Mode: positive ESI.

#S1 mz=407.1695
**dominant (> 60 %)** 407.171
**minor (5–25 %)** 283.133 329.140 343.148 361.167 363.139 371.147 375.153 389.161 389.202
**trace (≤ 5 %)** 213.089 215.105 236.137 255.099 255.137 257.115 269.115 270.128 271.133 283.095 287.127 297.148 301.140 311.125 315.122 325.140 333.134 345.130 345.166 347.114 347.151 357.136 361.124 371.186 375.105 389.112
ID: Neutral losses: 2 H2O to 371.147. Elutes at 5.0 min.

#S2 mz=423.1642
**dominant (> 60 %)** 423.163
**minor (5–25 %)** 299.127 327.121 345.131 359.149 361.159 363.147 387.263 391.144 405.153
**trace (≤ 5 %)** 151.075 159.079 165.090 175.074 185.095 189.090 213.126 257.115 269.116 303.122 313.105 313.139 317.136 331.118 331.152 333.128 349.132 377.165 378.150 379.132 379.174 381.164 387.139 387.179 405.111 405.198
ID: Likely formula C21H26O9 ([M+H]+, ion C21H27O9+). Elutes at 5.0 min.

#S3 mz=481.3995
**dominant (> 60 %)** 481.398 [C28H53N2O4+ (precursor)]
**major (25–60 %)** 140.143 [C9H18N+]
**minor (5–25 %)** 58.065 [C3H8N+] 342.262 [C19H36NO4+]
**trace (≤ 5 %)** 84.080 123.117 [C9H15+] 141.147 343.265 464.369
ID: Likely formula C28H52N2O4 ([M+H]+, ion C28H53N2O4+). Elutes at 5.1 min.
Structure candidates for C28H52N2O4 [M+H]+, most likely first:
  Bis(2,2,6,6-tetramethyl-4-piperidyl)sebacate, CC1(C)CC(OC(=O)CCCCCCCCC(=O)OC2CC(C)(C)NC(C)(C)C2)CC(C)(C)N1, p=0.30
  CCCCCCCC(C(=O)OC1CC(C)(C)NC(C)(C)C1)C(=O)OC1CC(C)(C)NC(C)(C)C1, p=0.04
  not listed, p=0.66

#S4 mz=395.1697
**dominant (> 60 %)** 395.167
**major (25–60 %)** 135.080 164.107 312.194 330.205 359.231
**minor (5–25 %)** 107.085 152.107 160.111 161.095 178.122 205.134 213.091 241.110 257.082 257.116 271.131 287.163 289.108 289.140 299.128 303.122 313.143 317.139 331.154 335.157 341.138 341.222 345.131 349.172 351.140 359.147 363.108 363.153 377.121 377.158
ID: Likely formula C20H26O8 ([M+H]+, ion C20H27O8+). Elutes at 5.1 min.

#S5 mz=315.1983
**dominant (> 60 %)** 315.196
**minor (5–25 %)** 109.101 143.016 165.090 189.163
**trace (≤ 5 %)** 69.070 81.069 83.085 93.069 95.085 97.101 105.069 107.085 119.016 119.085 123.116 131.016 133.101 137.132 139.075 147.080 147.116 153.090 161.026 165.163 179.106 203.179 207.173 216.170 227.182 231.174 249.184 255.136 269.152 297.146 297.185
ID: Tentative formulas, best first: C17H31O3S+ (96% of fragment height). Under C17H31O3S+: assigned ions: 249.184 C16H25O2+, 231.174 C16H23O+, 227.182 C14H27S+, 207.173 C14H23O+, 203.179 C15H23+, 189.163 C14H21+, 179.106 C11H15O2+, 165.163 C12H21+, 165.090 C10H13O2+, 161.026 C6H9O3S+, 153.090 C9H13O2+, 147.116 C11H15+, 147.080 C10H11O+, 143.016 C6H7O2S+, 139.075 C8H11O2+, 137.132 C10H17+, 133.101 C10H13+, 131.016 C5H7O2S+, 123.116 C9H15+, 119.085 C9H11+, 119.016 C4H7O2S+, 109.101 C8H13+, 107.085 C8H11+, 105.069 C8H9+, 97.101 C7H13+, 95.085 C7H11+, 93.069 C7H9+, 83.085 C6H11+, 81.069 C6H9+, 69.070 C5H9+. Elutes at 5.1 min.

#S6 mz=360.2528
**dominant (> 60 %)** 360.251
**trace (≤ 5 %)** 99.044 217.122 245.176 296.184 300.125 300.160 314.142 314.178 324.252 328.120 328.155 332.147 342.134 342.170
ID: Best ion formula, uncertain: C22H34NO3+. Elutes at 5.2 min.

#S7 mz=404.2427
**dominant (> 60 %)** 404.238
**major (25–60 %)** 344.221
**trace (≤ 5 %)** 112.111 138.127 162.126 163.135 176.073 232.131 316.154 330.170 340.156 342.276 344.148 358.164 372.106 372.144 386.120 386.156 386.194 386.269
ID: Tentative formulas, best first: C23H34NO5+ (36% of fragment height). Neutral losses: C2H4O2 to 344.221. Elutes at 5.2 min.

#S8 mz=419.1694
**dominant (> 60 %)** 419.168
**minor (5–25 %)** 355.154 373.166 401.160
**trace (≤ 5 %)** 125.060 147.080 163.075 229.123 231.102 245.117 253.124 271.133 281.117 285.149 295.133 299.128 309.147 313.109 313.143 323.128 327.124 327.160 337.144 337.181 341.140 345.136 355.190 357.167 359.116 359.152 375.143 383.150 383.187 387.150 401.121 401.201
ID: Composition C22H27O8+; not identified further. Elutes at 5.2 min.

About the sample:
Source given for the study: environmental samples
Acquired on: LTQ Orbitrap Elite
Sample: setting: surf zone; latitude and longitude as deposited: 32.63 N, 117.14 W; material: seawater or river water; method: LC-MS/MS positive mode, LTQ Orbitrap Elite; extract: PPL solid-phase extraction
Data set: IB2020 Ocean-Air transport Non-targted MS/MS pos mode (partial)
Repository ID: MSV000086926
